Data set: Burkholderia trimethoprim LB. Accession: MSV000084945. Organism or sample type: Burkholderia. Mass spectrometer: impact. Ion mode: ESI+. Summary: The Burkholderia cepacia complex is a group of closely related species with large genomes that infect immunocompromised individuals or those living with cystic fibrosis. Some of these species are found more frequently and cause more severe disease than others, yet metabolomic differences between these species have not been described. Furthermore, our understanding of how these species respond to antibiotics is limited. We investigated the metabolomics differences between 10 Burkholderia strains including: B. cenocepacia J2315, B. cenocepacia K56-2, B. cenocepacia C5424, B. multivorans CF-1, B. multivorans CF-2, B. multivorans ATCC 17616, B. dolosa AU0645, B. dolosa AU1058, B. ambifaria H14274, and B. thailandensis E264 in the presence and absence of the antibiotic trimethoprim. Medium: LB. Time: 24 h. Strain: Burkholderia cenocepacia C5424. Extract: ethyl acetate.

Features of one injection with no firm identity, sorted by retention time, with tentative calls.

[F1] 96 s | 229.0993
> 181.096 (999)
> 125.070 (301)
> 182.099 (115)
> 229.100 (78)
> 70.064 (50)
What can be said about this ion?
Tentatively cyclo(methionylpropyl), CSCCC1NC(=O)C2CCCN2C1=O or a related isomer (C10H16N2O2S, [M+H]+). (p = 0.60).
Peak assignments: 229.100 = C10H17N2O2S+ precursor | 181.096 = C9H13N2O2+ (CH4S lost) | 125.070 = C6H9N2O+ | 70.064 = C4H8N+
Chance of each structure for C10H16N2O2S [M+H]+: cyclo(methionylpropyl), CSCCC1NC(=O)C2CCCN2C1=O: 0.60 | something else: 0.40

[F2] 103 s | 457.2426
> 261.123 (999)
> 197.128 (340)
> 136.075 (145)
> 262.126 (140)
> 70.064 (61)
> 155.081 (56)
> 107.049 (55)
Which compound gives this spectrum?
Tentatively Mabetailiamide, CC(C)C1NC(=O)C2CCCN2C(=O)C(Cc2ccc(O)cc2)NC(=O)C2CCCN2C1=O or a related isomer (C24H32N4O5, [M+H]+). Class: Carboxylic acids and derivatives. (p = 0.60).
Peak assignments: 261.123 = C14H17N2O3+ | 197.128 = C10H17N2O2+ | 155.081 = C7H11N2O2+ | 136.075 = C8H10NO+ | 107.049 = C7H7O+ | 70.064 = C4H8N+
Chance of each structure for C24H32N4O5 [M+H]+: Mabetailiamide, CC(C)C1NC(=O)C2CCCN2C(=O)C(Cc2ccc(O)cc2)NC(=O)C2CCCN2C1=O: 0.60 | something else: 0.40

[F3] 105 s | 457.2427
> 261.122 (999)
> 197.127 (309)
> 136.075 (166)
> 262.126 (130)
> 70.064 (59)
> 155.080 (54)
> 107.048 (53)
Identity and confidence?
Tentatively Mabetailiamide, CC(C)C1NC(=O)C2CCCN2C(=O)C(Cc2ccc(O)cc2)NC(=O)C2CCCN2C1=O or a related isomer (C24H32N4O5, [M+H]+). Class: Carboxylic acids and derivatives. (p = 0.60).
Peak assignments: 261.122 = C14H17N2O3+ | 197.127 = C10H17N2O2+ | 155.080 = C7H11N2O2+ | 136.075 = C8H10NO+ | 107.048 = C7H7O+ | 70.064 = C4H8N+
Chance of each structure for C24H32N4O5 [M+H]+: Mabetailiamide, CC(C)C1NC(=O)C2CCCN2C(=O)C(Cc2ccc(O)cc2)NC(=O)C2CCCN2C1=O: 0.60 | something else: 0.40

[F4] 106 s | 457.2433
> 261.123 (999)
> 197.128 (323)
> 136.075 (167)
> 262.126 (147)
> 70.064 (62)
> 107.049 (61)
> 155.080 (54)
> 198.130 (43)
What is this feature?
Tentatively Mabetailiamide, CC(C)C1NC(=O)C2CCCN2C(=O)C(Cc2ccc(O)cc2)NC(=O)C2CCCN2C1=O or a related isomer (C24H32N4O5, [M+H]+). Class: Carboxylic acids and derivatives. (p = 0.60).
Peak assignments: 261.123 = C14H17N2O3+ | 197.128 = C10H17N2O2+ | 155.080 = C7H11N2O2+ | 136.075 = C8H10NO+ | 107.049 = C7H7O+ | 70.064 = C4H8N+
Chance of each structure for C24H32N4O5 [M+H]+: Mabetailiamide, CC(C)C1NC(=O)C2CCCN2C(=O)C(Cc2ccc(O)cc2)NC(=O)C2CCCN2C1=O: 0.60 | something else: 0.40

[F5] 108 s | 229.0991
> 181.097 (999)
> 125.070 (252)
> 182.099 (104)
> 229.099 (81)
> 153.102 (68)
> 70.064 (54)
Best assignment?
Tentatively cyclo(methionylpropyl), CSCCC1NC(=O)C2CCCN2C1=O or a related isomer (C10H16N2O2S, [M+H]+). (p = 0.60).
Peak assignments: 229.099 = C10H17N2O2S+ precursor | 181.097 = C9H13N2O2+ (CH4S lost) | 153.102 = C8H13N2O+ (C2H4OS lost) | 125.070 = C6H9N2O+ | 70.064 = C4H8N+
Chance of each structure for C10H16N2O2S [M+H]+: cyclo(methionylpropyl), CSCCC1NC(=O)C2CCCN2C1=O: 0.60 | something else: 0.40

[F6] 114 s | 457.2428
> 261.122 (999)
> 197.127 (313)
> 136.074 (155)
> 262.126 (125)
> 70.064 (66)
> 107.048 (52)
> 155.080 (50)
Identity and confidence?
Tentatively Mabetailiamide, CC(C)C1NC(=O)C2CCCN2C(=O)C(Cc2ccc(O)cc2)NC(=O)C2CCCN2C1=O or a related isomer (C24H32N4O5, [M+H]+). Class: Carboxylic acids and derivatives. (p = 0.60).
Peak assignments: 261.122 = C14H17N2O3+ | 197.127 = C10H17N2O2+ | 155.080 = C7H11N2O2+ | 136.074 = C8H10NO+ | 107.048 = C7H7O+ | 70.064 = C4H8N+
Chance of each structure for C24H32N4O5 [M+H]+: Mabetailiamide, CC(C)C1NC(=O)C2CCCN2C(=O)C(Cc2ccc(O)cc2)NC(=O)C2CCCN2C1=O: 0.60 | something else: 0.40

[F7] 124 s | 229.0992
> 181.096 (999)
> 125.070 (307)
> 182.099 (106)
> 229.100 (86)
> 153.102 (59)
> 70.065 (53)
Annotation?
Tentatively cyclo(methionylpropyl), CSCCC1NC(=O)C2CCCN2C1=O or a related isomer (C10H16N2O2S, [M+H]+). (p = 0.60).
Peak assignments: 229.100 = C10H17N2O2S+ precursor | 181.096 = C9H13N2O2+ (CH4S lost) | 153.102 = C8H13N2O+ (C2H4OS lost) | 125.070 = C6H9N2O+ | 70.065 = C4H8N+
Chance of each structure for C10H16N2O2S [M+H]+: cyclo(methionylpropyl), CSCCC1NC(=O)C2CCCN2C1=O: 0.60 | something else: 0.40

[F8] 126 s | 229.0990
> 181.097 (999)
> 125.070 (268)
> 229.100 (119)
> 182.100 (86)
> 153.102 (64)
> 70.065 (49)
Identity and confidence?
Tentatively cyclo(methionylpropyl), CSCCC1NC(=O)C2CCCN2C1=O or a related isomer (C10H16N2O2S, [M+H]+). (p = 0.60).
Peak assignments: 229.100 = C10H17N2O2S+ precursor | 181.097 = C9H13N2O2+ (CH4S lost) | 153.102 = C8H13N2O+ (C2H4OS lost) | 125.070 = C6H9N2O+ | 70.065 = C4H8N+
Chance of each structure for C10H16N2O2S [M+H]+: cyclo(methionylpropyl), CSCCC1NC(=O)C2CCCN2C1=O: 0.60 | something else: 0.40

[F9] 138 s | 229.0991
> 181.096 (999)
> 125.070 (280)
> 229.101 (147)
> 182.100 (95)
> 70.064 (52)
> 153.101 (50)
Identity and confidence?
Tentatively cyclo(methionylpropyl), CSCCC1NC(=O)C2CCCN2C1=O or a related isomer (C10H16N2O2S, [M+H]+). (p = 0.60).
Peak assignments: 229.101 = C10H17N2O2S+ precursor | 181.096 = C9H13N2O2+ (CH4S lost) | 153.101 = C8H13N2O+ (C2H4OS lost) | 125.070 = C6H9N2O+ | 70.064 = C4H8N+
Chance of each structure for C10H16N2O2S [M+H]+: cyclo(methionylpropyl), CSCCC1NC(=O)C2CCCN2C1=O: 0.60 | something else: 0.40

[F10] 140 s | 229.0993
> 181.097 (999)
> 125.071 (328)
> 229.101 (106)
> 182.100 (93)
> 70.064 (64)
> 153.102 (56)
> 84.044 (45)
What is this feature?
Tentatively cyclo(methionylpropyl), CSCCC1NC(=O)C2CCCN2C1=O or a related isomer (C10H16N2O2S, [M+H]+). (p = 0.60).
Peak assignments: 229.101 = C10H17N2O2S+ precursor | 181.097 = C9H13N2O2+ (CH4S lost) | 153.102 = C8H13N2O+ (C2H4OS lost) | 125.071 = C6H9N2O+ | 84.044 = C4H6NO+ | 70.064 = C4H8N+
Chance of each structure for C10H16N2O2S [M+H]+: cyclo(methionylpropyl), CSCCC1NC(=O)C2CCCN2C1=O: 0.60 | something else: 0.40

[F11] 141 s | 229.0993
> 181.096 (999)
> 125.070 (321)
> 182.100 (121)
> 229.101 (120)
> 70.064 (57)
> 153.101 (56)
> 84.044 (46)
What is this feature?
Tentatively cyclo(methionylpropyl), CSCCC1NC(=O)C2CCCN2C1=O or a related isomer (C10H16N2O2S, [M+H]+). (p = 0.60).
Peak assignments: 229.101 = C10H17N2O2S+ precursor | 181.096 = C9H13N2O2+ (CH4S lost) | 153.101 = C8H13N2O+ (C2H4OS lost) | 125.070 = C6H9N2O+ | 84.044 = C4H6NO+ | 70.064 = C4H8N+
Chance of each structure for C10H16N2O2S [M+H]+: cyclo(methionylpropyl), CSCCC1NC(=O)C2CCCN2C1=O: 0.60 | something else: 0.40

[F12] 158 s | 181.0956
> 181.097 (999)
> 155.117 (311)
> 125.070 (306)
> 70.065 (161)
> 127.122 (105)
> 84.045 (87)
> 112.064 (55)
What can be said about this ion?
Composition C9H13N2O2+; not identified further. Possibly formed in the source. (p = 0.99).
Peak assignments: 181.097 = C9H13N2O2+ precursor | 125.070 = C6H9N2O+ (C3H4O lost) | 84.045 = C4H6NO+ (C5H7NO lost) | 70.065 = C4H8N+

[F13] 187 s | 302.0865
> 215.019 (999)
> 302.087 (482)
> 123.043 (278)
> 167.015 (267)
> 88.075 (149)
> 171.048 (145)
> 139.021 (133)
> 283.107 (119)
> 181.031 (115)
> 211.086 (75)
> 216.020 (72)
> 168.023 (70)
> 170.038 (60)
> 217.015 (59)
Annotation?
Ion C13H20NO3S2+, likely [M+H]+ of C13H19NO3S2; structure open. (p = 0.72).
Peak assignments: 302.087 = C13H20NO3S2+ precursor | 215.019 = C9H11O2S2+ (C4H9NO lost) | 181.031 = C9H9O2S+ | 171.048 = C8H11O2S+ | 167.015 = C8H7O2S+ | 139.021 = C7H7OS+ | 123.043 = C7H7O2+ | 88.075 = C4H10NO+

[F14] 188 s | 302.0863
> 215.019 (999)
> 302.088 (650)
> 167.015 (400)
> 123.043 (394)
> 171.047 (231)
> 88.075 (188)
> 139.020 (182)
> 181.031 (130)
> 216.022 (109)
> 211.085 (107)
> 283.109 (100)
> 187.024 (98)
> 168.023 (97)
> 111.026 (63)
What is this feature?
Tentative composition C13H20NO3S2+. (p = 0.60).
Peak assignments: 302.088 = C13H20NO3S2+ precursor | 215.019 = C9H11O2S2+ (C4H9NO lost) | 187.024 = C8H11OS2+ | 181.031 = C9H9O2S+ | 171.047 = C8H11O2S+ | 167.015 = C8H7O2S+ | 139.020 = C7H7OS+ | 123.043 = C7H7O2+ | 111.026 = C6H7S+ | 88.075 = C4H10NO+

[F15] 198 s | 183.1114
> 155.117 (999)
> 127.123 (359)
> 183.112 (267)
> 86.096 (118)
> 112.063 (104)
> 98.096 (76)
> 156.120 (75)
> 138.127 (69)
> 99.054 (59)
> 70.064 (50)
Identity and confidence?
Ion C9H15N2O2+, likely [M+H]+ of C9H14N2O2; structure open. (p = 0.78).
Peak assignments: 183.112 = C9H15N2O2+ precursor | 155.117 = C8H15N2O+ (CO lost) | 127.123 = C7H15N2+ (C2O2 lost) | 99.054 = C4H7N2O+ (C5H8O lost) | 98.096 = C6H12N+ (C3H3NO2 lost) | 86.096 = C5H12N+ (C4H3NO2 lost) | 70.064 = C4H8N+
Chance of each structure for C9H14N2O2 [M+H]+: Cyclo(dehydroala-Leu), C=C1NC(=O)C(CC(C)C)NC1=O: 0.25 | Brevibactin B, CC=C1NC(=O)C(C(C)C)NC1=O: 0.04 | something else: 0.71

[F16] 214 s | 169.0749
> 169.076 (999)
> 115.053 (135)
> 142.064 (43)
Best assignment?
[M+H]+ of C11H8N2; best candidate, uncertain: Norharman, c1ccc2c(c1)[nH]c1cnccc12. Class: Indoles and derivatives. (p = 0.54).
Peak assignments: 169.076 = C11H9N2+ precursor | 142.064 = C10H8N+ (HCN lost) | 115.053 = C9H7+ (C2H2N2 lost)
Chance of each structure for C11H8N2 [M+H]+: Norharman, c1ccc2c(c1)[nH]c1cnccc12: 0.54 | 5-Carboline, c1ccc2c(c1)[nH]c1ccncc12: 0.04 | something else: 0.42

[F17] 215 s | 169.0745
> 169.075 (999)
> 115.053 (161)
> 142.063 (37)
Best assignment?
[M+H]+ of C11H8N2; best candidate, uncertain: Norharman, c1ccc2c(c1)[nH]c1cnccc12. Class: Indoles and derivatives. (p = 0.54).
Peak assignments: 169.075 = C11H9N2+ precursor | 115.053 = C9H7+ (C2H2N2 lost)
Chance of each structure for C11H8N2 [M+H]+: Norharman, c1ccc2c(c1)[nH]c1cnccc12: 0.54 | 5-Carboline, c1ccc2c(c1)[nH]c1ccncc12: 0.04 | something else: 0.42

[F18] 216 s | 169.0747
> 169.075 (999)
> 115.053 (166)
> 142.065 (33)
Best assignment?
[M+H]+ of C11H8N2; best candidate, uncertain: Norharman, c1ccc2c(c1)[nH]c1cnccc12. Class: Indoles and derivatives. (p = 0.54).
Peak assignments: 169.075 = C11H9N2+ precursor | 142.065 = C10H8N+ (HCN lost) | 115.053 = C9H7+ (C2H2N2 lost)
Chance of each structure for C11H8N2 [M+H]+: Norharman, c1ccc2c(c1)[nH]c1cnccc12: 0.54 | 5-Carboline, c1ccc2c(c1)[nH]c1ccncc12: 0.04 | something else: 0.42

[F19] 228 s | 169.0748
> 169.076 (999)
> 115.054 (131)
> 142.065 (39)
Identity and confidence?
[M+H]+ of C11H8N2; best candidate, uncertain: Norharman, c1ccc2c(c1)[nH]c1cnccc12. Class: Indoles and derivatives. (p = 0.54).
Peak assignments: 169.076 = C11H9N2+ precursor | 142.065 = C10H8N+ (HCN lost) | 115.054 = C9H7+ (C2H2N2 lost)
Chance of each structure for C11H8N2 [M+H]+: Norharman, c1ccc2c(c1)[nH]c1cnccc12: 0.54 | 5-Carboline, c1ccc2c(c1)[nH]c1ccncc12: 0.04 | something else: 0.42

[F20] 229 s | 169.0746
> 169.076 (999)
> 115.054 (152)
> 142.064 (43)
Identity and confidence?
[M+H]+ of C11H8N2; best candidate, uncertain: Norharman, c1ccc2c(c1)[nH]c1cnccc12. Class: Indoles and derivatives. (p = 0.54).
Peak assignments: 169.076 = C11H9N2+ precursor | 142.064 = C10H8N+ (HCN lost) | 115.054 = C9H7+ (C2H2N2 lost)
Chance of each structure for C11H8N2 [M+H]+: Norharman, c1ccc2c(c1)[nH]c1cnccc12: 0.54 | 5-Carboline, c1ccc2c(c1)[nH]c1ccncc12: 0.04 | something else: 0.42

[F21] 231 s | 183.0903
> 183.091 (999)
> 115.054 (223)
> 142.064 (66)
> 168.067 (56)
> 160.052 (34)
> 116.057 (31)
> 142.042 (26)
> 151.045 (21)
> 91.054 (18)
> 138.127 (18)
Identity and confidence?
Likely Harman, Cc1nccc2c1[nH]c1ccccc12 (C12H10N2, [M+H]+). Class: Harmala alkaloids. (p = 0.89).
Peak assignments: 183.091 = C12H11N2+ precursor | 142.064 = C10H8N+ (C2H3N lost) | 115.054 = C9H7+ (C3H4N2 lost) | 91.054 = C7H7+ (C5H4N2 lost)
Chance of each structure for C12H10N2 [M+H]+: Harman, Cc1nccc2c1[nH]c1ccccc12: 0.89 | something else: 0.11

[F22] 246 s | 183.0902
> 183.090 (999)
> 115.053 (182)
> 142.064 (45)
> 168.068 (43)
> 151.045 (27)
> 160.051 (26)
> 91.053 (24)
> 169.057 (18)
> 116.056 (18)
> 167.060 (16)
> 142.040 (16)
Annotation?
Likely Harman, Cc1nccc2c1[nH]c1ccccc12 (C12H10N2, [M+H]+). Class: Harmala alkaloids. (p = 0.89).
Peak assignments: 183.090 = C12H11N2+ precursor | 167.060 = C11H7N2+ (CH4 lost) | 142.064 = C10H8N+ (C2H3N lost) | 115.053 = C9H7+ (C3H4N2 lost) | 91.053 = C7H7+ (C5H4N2 lost)
Chance of each structure for C12H10N2 [M+H]+: Harman, Cc1nccc2c1[nH]c1ccccc12: 0.89 | something else: 0.11

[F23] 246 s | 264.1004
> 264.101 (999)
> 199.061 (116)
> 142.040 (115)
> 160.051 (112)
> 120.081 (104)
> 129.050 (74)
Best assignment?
Ion C17H14NO2+, likely [M+H]+ of C17H13NO2; structure open. A better scan would help confirm this. (p = 0.79)

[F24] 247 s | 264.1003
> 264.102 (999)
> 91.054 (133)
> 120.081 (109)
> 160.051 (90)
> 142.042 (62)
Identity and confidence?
Composition C17H14NO2+; not identified further. A better scan would help confirm this. (p = 0.94).
Peak assignments: 264.102 = C17H14NO2+ precursor | 91.054 = C7H7+

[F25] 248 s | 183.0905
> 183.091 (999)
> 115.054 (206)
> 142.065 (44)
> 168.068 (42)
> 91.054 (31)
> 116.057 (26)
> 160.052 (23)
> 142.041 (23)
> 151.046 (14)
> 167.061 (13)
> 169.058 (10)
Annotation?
Likely Harman, Cc1nccc2c1[nH]c1ccccc12 (C12H10N2, [M+H]+). Class: Harmala alkaloids. (p = 0.89).
Peak assignments: 183.091 = C12H11N2+ precursor | 167.061 = C11H7N2+ (CH4 lost) | 142.065 = C10H8N+ (C2H3N lost) | 115.054 = C9H7+ (C3H4N2 lost) | 91.054 = C7H7+ (C5H4N2 lost)
Chance of each structure for C12H10N2 [M+H]+: Harman, Cc1nccc2c1[nH]c1ccccc12: 0.89 | something else: 0.11

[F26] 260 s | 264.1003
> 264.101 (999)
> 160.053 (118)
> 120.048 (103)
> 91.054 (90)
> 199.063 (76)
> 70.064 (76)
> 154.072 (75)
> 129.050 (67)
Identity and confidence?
Tentative composition C17H14NO2+.

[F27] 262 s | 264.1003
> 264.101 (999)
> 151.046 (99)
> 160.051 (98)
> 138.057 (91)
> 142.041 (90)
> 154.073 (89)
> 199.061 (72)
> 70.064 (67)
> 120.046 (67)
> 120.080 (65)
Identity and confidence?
Tentative composition C17H14NO2+. A better scan would help confirm this.

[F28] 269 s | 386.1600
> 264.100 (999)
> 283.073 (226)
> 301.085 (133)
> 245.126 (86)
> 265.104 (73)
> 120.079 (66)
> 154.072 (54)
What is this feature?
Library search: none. Formula candidates: C21H24NO6+, score 0.35.

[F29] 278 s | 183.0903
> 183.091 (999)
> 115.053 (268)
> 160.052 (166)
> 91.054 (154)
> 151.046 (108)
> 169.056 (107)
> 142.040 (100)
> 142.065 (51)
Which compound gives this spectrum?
C12H10N2, seen as [M+H]+; assigned to Harman, Cc1nccc2c1[nH]c1ccccc12.
